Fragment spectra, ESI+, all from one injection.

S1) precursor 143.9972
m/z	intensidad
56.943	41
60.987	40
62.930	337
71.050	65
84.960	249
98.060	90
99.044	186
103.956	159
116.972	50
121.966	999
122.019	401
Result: Likely inorganic or metal-containing ion. A better scan would help confirm this. RT 439 s.

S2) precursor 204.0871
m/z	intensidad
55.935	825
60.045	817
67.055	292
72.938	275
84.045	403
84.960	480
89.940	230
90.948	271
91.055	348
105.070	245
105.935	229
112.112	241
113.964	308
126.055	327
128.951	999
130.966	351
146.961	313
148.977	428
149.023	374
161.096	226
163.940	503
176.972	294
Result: Best ion formula, uncertain: C8H14NO5+. A better scan would help confirm this. Much of the strong signal is not assigned to this ion. RT 440 s.

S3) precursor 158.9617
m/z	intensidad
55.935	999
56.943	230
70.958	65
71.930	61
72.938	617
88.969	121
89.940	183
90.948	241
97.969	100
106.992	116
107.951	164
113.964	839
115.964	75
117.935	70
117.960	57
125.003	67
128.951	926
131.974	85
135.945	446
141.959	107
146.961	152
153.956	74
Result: Likely inorganic or metal-containing ion. RT 440 s.

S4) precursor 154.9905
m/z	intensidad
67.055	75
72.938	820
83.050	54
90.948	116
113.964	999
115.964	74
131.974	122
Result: Probably not a sample metabolite as such: iron adduct ion, FeC4H7N2O+. RT 441 s.

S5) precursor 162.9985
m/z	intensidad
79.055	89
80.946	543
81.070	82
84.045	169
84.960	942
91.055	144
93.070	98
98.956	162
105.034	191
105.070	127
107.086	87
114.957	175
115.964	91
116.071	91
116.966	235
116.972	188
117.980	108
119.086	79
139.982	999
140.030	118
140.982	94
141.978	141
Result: Likely inorganic or metal-containing ion. RT 441 s.

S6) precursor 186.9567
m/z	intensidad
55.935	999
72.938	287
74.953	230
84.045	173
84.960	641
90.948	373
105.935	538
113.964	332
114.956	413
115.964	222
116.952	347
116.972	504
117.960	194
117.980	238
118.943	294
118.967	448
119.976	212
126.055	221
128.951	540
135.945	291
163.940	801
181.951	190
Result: Likely inorganic or metal-containing ion. RT 441 s.

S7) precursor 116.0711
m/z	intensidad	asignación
55.055	63	C4H7+
58.066	104	C3H8N+
59.050	46	C3H7O+
59.074	104
68.050	47	C4H6N+
69.070	125
70.066	999	C4H8N+
71.069	46
72.081	366	C4H10N+
72.938	71
74.938	165
79.055	91
96.081	44
114.055	73
114.066	383
114.092	660
116.071	242	C5H10NO2+ (precursor)
Result: Likely formula C5H9NO2 ([M+H]+, ion C5H10NO2+). RT 441 s.
Structure candidates for C5H9NO2 [M+H]+, most likely first: Proline, O=C(O)C1CCCN1 38%; Allylglycine, C=CCC(N)C(=O)O 7%; none of these 55%

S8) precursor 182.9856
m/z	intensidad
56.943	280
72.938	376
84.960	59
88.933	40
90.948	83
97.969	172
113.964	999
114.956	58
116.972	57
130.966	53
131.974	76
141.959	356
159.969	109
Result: Likely inorganic or metal-containing ion. RT 441 s.

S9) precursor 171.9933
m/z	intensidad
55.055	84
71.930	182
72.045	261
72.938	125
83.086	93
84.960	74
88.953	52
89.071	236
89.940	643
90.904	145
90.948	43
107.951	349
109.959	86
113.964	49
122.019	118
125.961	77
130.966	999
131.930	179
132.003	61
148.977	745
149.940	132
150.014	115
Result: Likely inorganic or metal-containing ion. RT 441 s.

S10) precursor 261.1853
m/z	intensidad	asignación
57.071	435	C4H9+
67.055	81	C5H7+
81.070	104	C6H9+
84.960	106
91.054	32	C7H7+
93.070	34	C7H9+
95.086	90	C7H11+
105.070	41	C8H9+
107.086	36	C8H11+
109.101	40	C8H13+
121.065	40	C8H9O+
121.101	31	C9H13+
133.101	35	C10H13+
145.101	31	C11H13+
163.112	33	C11H15O+
205.122	104	C13H17O2+
219.174	31	C15H23O+
219.898	36
237.908	127
245.226	47
259.169	33
261.184	999	C17H25O2+ (precursor)
Result: Best ion formula, uncertain: C17H25O2+. RT 442 s.
Structure candidates for C17H24O2 [M+H]+, most likely first: CC#CC1(O)C=C(C(C)(C)C)C(=O)C(C(C)(C)C)=C1 19%; 4-methyl-3,5,5-tris(2-methylprop-2-enyl)furan-2-one, C=C(C)CC1=C(C)C(CC(=C)C)(CC(=C)C)OC1=O 3%; none of these 78%

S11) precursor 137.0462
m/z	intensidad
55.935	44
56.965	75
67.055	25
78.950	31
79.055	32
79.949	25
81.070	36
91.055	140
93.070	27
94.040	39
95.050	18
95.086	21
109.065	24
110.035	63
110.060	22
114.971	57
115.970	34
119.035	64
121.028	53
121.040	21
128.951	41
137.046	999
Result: Likely formula C5H4N4O ([M+H]+, ion C5H5N4O+). RT 443 s.

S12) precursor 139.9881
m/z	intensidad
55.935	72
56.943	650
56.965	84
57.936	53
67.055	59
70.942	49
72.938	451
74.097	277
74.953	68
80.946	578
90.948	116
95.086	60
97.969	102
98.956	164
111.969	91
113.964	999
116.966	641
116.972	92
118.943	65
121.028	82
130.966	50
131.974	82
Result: Likely inorganic or metal-containing ion. RT 443 s.

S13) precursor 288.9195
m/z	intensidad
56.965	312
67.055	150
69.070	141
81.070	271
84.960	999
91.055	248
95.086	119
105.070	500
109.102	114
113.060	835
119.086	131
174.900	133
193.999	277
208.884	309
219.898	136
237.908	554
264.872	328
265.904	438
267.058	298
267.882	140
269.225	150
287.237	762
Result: Likely inorganic or metal-containing ion. A better scan would help confirm this. RT 443 s.

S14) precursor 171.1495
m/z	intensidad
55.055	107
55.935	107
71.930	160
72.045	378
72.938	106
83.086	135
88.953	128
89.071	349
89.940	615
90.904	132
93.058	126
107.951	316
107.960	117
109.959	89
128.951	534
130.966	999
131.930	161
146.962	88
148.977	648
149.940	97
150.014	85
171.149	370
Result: Best ion formula, uncertain: C9H19N2O+. The call may need more than this one scan. Much of the strong signal is not assigned to this ion. RT 443 s.

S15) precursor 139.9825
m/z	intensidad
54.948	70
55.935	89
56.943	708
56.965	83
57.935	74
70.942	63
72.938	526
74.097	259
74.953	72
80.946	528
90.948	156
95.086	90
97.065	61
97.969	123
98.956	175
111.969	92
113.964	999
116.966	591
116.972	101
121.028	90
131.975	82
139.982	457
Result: Likely inorganic or metal-containing ion. RT 444 s.

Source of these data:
Source: Mus musculus
Instrument: Q Exactive Plus
Study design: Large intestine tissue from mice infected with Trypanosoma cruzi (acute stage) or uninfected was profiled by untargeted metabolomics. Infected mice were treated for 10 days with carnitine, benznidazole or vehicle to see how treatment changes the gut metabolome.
Material: large intestine tissue
Intestine segment position: B
Time: 10 days of treatment
Health: uninfected
Treatment: none (uninfected)
Study: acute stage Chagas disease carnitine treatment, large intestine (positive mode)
